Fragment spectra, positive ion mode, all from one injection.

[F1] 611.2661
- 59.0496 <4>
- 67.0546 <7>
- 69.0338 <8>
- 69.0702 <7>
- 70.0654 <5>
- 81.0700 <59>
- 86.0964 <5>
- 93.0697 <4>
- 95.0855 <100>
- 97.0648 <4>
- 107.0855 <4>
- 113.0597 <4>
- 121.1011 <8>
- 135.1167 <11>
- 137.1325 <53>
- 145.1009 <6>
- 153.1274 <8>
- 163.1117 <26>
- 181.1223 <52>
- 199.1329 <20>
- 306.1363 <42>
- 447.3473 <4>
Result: By mass alone: 163.1117 C11H15O+, 153.1274 C10H17O+, 145.1009 C11H13+, 137.1325 C10H17+, 135.1167 C10H15+, 121.1011 C9H13+, 95.0855 C7H11+, 86.0964 C5H12N+, 81.0700 C6H9+, 69.0702 C5H9+, 69.0338 C4H5O+, 67.0546 C5H7+. Ranked ion formulas (unconfirmed): C25H43N2O15+ (score 0.38, explains 98%). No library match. RT = 2.2 min

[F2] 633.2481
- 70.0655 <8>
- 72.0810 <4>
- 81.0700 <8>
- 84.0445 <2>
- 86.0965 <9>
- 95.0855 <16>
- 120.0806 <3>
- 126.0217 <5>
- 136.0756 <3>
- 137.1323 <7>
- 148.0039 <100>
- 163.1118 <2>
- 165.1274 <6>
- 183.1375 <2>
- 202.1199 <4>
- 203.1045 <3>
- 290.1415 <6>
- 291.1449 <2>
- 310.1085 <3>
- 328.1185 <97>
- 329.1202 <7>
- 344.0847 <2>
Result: By mass alone: 165.1274 C11H17O+, 137.1323 C10H17+, 95.0855 C7H11+, 86.0965 C5H12N+, 81.0700 C6H9+, 70.0655 C4H8N+. Formula: undetermined. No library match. RT = 2.2 min

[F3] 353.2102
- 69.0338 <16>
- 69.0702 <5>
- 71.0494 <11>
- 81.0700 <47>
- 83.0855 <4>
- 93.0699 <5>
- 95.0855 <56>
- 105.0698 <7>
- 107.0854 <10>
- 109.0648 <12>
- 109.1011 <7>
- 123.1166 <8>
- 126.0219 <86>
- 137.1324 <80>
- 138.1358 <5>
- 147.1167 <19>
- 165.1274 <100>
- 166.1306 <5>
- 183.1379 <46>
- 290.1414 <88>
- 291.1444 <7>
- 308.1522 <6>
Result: By mass alone: 165.1274 C11H17O+, 147.1167 C11H15+, 137.1324 C10H17+, 123.1166 C9H15+, 109.1011 C8H13+, 109.0648 C7H9O+, 107.0854 C8H11+, 105.0698 C8H9+, 95.0855 C7H11+, 93.0699 C7H9+, 81.0700 C6H9+, 71.0494 C4H7O+, 69.0338 C4H5O+. Formula: undetermined. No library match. RT = 2.2 min

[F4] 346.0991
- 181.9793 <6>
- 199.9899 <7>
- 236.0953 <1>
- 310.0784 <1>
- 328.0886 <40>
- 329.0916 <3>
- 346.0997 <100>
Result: Mass differences fit H2O to 328.0886. Formula: undetermined. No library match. RT = 2.2 min

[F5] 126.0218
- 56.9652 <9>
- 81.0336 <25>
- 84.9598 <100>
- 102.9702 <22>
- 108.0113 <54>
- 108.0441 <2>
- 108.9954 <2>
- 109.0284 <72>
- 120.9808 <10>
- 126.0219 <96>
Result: Ion formula C2H8NO3S+; adduct and structure open. Much of the strong signal is not assigned to this ion. RT = 2.2 min

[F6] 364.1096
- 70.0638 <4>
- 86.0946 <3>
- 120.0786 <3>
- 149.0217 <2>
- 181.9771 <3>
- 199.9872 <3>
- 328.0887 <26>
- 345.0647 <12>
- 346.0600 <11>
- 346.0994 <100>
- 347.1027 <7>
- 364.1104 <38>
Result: Mass differences fit H2O to 346.0994, 2 H2O to 328.0887. Formula: undetermined. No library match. RT = 2.2 min

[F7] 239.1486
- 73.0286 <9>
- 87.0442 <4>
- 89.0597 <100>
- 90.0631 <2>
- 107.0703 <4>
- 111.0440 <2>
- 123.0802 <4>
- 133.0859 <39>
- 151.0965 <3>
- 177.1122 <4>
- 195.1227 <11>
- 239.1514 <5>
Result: Likely pentaethylene glycol, OCCOCCOCCOCCOCCO (C10H22O6, [M+H]+). Class: Organooxygen compounds. (p = 0.88). RT = 2.2 min.
Candidates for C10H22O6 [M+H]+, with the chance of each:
pentaethylene glycol, OCCOCCOCCOCCOCCO 0.88
something else 0.12
Assigned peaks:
73.0286: C3H5O2+
89.0597: C4H9O2+
133.0859: C6H13O3+
177.1122: C8H17O4+ loss of C2H6O2
195.1227: C8H19O5+ loss of C2H4O
239.1514: precursor

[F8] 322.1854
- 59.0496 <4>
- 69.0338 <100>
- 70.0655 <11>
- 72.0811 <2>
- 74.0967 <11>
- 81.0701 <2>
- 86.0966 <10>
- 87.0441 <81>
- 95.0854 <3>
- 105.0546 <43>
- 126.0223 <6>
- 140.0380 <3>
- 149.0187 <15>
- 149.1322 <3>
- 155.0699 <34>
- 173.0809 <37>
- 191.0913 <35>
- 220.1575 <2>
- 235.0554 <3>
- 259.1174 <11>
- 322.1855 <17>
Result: C14H28NO7+; most likely C14H24O7 as [M+NH4]+. No structure assigned. (p = 0.85). RT = 2.2 min.
Candidates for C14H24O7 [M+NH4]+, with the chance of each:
CCOC(=O)CC(C)OC(=O)CC(C)OC(=O)CC(C)O 0.24
something else 0.76
Assigned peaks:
69.0338: C4H5O+
87.0441: C4H7O2+
105.0546: C4H9O3+
155.0699: C8H11O3+
173.0809: C8H13O4+
191.0913: C8H15O5+
259.1174: C12H19O6+ loss of C2H9NO
322.1855: precursor

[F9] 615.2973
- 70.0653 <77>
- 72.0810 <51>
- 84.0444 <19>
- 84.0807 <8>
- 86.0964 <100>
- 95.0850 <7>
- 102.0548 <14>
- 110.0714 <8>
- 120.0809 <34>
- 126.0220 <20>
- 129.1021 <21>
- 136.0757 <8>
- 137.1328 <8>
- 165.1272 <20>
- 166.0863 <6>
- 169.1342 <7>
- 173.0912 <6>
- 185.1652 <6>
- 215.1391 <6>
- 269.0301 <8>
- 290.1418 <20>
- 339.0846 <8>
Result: Best ion formula, uncertain: C26H51N2O10S2+. Another ion of the same compound would help confirm this. (p = 0.69). RT = 2.2 min.
Assigned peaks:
70.0653: C4H8N+
72.0810: C4H10N+
84.0444: C4H6NO+
84.0807: C5H10N+
86.0964: C5H12N+
95.0850: C7H11+
102.0548: C4H8NO2+
120.0809: C8H10N+
126.0220: C2H8NO3S+
129.1021: C6H13N2O+
136.0757: C8H10NO+
137.1328: C10H17+
165.1272: C11H17O+
166.0863: C9H12NO2+
169.1342: C9H17N2O+
173.0912: C7H13N2O3+
185.1652: C10H21N2O+
215.1391: C10H19N2O3+
290.1418: C13H24NO4S+
339.0846: C11H19N2O8S+

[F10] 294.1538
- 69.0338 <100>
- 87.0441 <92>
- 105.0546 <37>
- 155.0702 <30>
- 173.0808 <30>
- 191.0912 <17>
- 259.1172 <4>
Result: Likely 3R-[3R-(3R-Hydroxybutyryloxy)-butyryloxy)buteric acid, CC(O)CC(=O)OC(C)CC(=O)OC(C)CC(=O)O (C12H20O7, [M+NH4]+). (p = 0.71). RT = 2.3 min.
Candidates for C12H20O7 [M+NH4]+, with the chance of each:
3R-[3R-(3R-Hydroxybutyryloxy)-butyryloxy)buteric acid, CC(O)CC(=O)OC(C)CC(=O)OC(C)CC(=O)O 0.71
2-[3-(4-hydroxybutanoyloxy)butanoyloxy]butanoic acid, CCC(OC(=O)CC(C)OC(=O)CCCO)C(=O)O 0.04
something else 0.25
Assigned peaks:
69.0338: C4H5O+
87.0441: C4H7O2+
105.0546: C4H9O3+
155.0702: C8H11O3+
173.0808: C8H13O4+
191.0912: C8H15O5+
259.1172: C12H19O6+ loss of H2O + NH3

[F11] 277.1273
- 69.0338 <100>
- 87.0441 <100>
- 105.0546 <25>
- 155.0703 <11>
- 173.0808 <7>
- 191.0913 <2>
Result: Likely 3R-[3R-(3R-Hydroxybutyryloxy)-butyryloxy)buteric acid, CC(O)CC(=O)OC(C)CC(=O)OC(C)CC(=O)O (C12H20O7, [M+H]+). Class: Carboxylic acids and derivatives. (p = 0.76). RT = 2.3 min.
Candidates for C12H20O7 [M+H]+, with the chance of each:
3R-[3R-(3R-Hydroxybutyryloxy)-butyryloxy)buteric acid, CC(O)CC(=O)OC(C)CC(=O)OC(C)CC(=O)O 0.76
something else 0.24
Assigned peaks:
69.0338: C4H5O+
87.0441: C4H7O2+
105.0546: C4H9O3+
155.0703: C8H11O3+
173.0808: C8H13O4+

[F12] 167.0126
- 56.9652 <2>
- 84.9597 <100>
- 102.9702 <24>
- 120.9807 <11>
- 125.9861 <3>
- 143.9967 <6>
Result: Reads as inorganic or metal-containing ion. (p = 0.80). RT = 2.3 min

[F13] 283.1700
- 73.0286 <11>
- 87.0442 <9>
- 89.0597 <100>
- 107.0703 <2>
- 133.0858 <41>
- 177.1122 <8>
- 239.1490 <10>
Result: By mass alone: 133.0858 C6H13O3+, 89.0597 C4H9O2+, 87.0442 C4H7O2+, 73.0286 C3H5O2+. Possible markers: 133.0858 (polyethylene glycol unit), 89.0597 (polyethylene glycol unit). Formula: undetermined. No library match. RT = 2.3 min

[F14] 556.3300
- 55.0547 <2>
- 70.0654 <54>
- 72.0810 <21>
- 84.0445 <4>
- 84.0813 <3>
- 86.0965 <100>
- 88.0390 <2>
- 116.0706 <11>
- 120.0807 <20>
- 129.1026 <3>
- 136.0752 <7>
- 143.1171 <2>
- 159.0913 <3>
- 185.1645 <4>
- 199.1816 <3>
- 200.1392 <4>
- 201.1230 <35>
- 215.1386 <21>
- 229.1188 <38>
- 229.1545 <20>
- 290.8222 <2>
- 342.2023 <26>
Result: Best ion formula, uncertain: C26H46N5O8+. (p = 0.74). RT = 2.3 min.
Assigned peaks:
70.0654: C4H8N+
72.0810: C4H10N+
86.0965: C5H12N+
116.0706: C5H10NO2+
120.0807: C8H10N+
136.0752: C8H10NO+
201.1230: C9H17N2O3+
215.1386: C10H19N2O3+
229.1188: C10H17N2O4+
229.1545: C11H21N2O3+
342.2023: C16H28N3O5+

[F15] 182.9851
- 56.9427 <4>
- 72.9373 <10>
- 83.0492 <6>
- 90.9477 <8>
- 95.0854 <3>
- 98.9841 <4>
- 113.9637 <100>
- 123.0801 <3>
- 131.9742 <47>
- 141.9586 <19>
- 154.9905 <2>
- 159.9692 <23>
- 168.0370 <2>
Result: Reads as inorganic or metal-containing ion. (p = 0.80). RT = 2.3 min

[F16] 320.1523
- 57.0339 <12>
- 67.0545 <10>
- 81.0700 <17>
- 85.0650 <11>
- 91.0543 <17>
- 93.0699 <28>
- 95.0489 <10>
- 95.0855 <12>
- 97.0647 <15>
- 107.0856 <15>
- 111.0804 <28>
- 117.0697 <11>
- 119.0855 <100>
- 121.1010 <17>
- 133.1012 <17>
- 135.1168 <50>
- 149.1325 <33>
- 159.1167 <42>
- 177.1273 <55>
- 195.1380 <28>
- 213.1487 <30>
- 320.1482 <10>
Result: Best ion formula, uncertain: C14H26NO5S+. This scan alone may not settle the call. (p = 0.87). RT = 2.3 min.
Assigned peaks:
57.0339: C3H5O+
67.0545: C5H7+
81.0700: C6H9+
85.0650: C5H9O+
91.0543: C7H7+
93.0699: C7H9+
95.0489: C6H7O+
95.0855: C7H11+
97.0647: C6H9O+
107.0856: C8H11+
111.0804: C7H11O+
117.0697: C9H9+
119.0855: C9H11+
121.1010: C9H13+
133.1012: C10H13+
135.1168: C10H15+
149.1325: C11H17+
159.1167: C12H15+
177.1273: C12H17O+
195.1380: C12H19O2+
213.1487: C12H21O3+

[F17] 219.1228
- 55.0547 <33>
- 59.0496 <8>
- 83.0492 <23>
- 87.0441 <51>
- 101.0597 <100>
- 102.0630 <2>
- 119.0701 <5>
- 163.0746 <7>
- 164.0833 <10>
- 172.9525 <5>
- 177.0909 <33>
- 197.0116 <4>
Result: Best ion formula, uncertain: C10H19O5+. (p = 0.56). RT = 2.3 min.
Assigned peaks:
55.0547: C4H7+
59.0496: C3H7O+
83.0492: C5H7O+
87.0441: C4H7O2+
101.0597: C5H9O2+
119.0701: C5H11O3+

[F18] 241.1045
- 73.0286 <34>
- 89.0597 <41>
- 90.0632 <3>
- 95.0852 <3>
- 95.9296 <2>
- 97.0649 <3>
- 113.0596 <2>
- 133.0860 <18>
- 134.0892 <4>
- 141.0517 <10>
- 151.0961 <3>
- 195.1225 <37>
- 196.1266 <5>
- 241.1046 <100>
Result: Best ion formula, uncertain: C10H18NaO5+. Another ion of the same compound would help confirm this. (p = 0.63). RT = 2.3 min.
Assigned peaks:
73.0286: C3H5O2+
89.0597: C4H9O2+
95.0852: C7H11+
97.0649: C6H9O+
113.0596: C6H9O2+
133.0860: C6H13O3+
141.0517: C5H10NaO3+
151.0961: C6H15O4+ loss of C4H3NaO
241.1046: precursor

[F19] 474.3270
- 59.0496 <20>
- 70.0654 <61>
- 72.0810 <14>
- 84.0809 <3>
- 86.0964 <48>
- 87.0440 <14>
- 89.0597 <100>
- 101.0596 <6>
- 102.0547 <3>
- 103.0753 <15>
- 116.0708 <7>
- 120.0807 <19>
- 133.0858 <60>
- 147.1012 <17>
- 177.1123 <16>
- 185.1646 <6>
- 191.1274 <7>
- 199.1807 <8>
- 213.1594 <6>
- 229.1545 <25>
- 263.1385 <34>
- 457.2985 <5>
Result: Ion formula C21H48NO10+; adduct and structure open. Class: Organooxygen compounds. This scan alone may not settle the call. (p = 0.97). RT = 2.3 min.
Assigned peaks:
59.0496: C3H7O+
87.0440: C4H7O2+
89.0597: C4H9O2+
101.0596: C5H9O2+
103.0753: C5H11O2+
133.0858: C6H13O3+
147.1012: C7H15O3+
177.1123: C8H17O4+
191.1274: C9H19O4+
457.2985: C21H45O10+ loss of NH3

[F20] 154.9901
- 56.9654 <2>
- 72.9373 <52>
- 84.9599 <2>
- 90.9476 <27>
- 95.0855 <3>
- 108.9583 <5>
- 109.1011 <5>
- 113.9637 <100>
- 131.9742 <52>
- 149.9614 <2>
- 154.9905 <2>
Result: Reads as inorganic or metal-containing ion. (p = 0.80). RT = 2.3 min

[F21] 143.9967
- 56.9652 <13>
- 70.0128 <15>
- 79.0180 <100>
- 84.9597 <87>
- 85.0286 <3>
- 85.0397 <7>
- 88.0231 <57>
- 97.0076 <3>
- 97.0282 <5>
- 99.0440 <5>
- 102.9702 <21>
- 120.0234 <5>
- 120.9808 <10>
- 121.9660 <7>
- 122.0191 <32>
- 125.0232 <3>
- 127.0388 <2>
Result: By mass alone: 79.0180 C5H3O+. Formula: undetermined. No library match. RT = 2.3 min

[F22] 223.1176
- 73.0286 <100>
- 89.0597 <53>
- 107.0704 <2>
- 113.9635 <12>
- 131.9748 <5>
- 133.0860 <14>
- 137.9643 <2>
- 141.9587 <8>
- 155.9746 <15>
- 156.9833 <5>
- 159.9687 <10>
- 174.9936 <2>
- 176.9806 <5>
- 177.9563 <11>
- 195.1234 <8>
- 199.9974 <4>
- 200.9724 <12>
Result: [M+H]+ of C9H18O6; best candidate, uncertain: 2-[2-[2-(2-hydroxyethoxy)ethoxy]ethoxy]ethyl formate, O=COCCOCCOCCOCCO. Class: Carboxylic acids and derivatives. (p = 0.51). RT = 2.4 min.
Candidates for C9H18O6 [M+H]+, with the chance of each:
2-[2-[2-(2-hydroxyethoxy)ethoxy]ethoxy]ethyl formate, O=COCCOCCOCCOCCO 0.51
something else 0.49
Assigned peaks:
73.0286: C3H5O2+
89.0597: C4H9O2+
133.0860: C6H13O3+ loss of C3H6O3
195.1234: C8H19O5+ loss of CO

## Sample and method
Source given for the study: environmental samples
Mass spectrometer: Q Exactive
Preparation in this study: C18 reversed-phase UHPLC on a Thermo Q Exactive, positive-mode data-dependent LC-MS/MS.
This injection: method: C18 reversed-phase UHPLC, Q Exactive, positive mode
Data set: EMP 500 Metabolomics
Tags: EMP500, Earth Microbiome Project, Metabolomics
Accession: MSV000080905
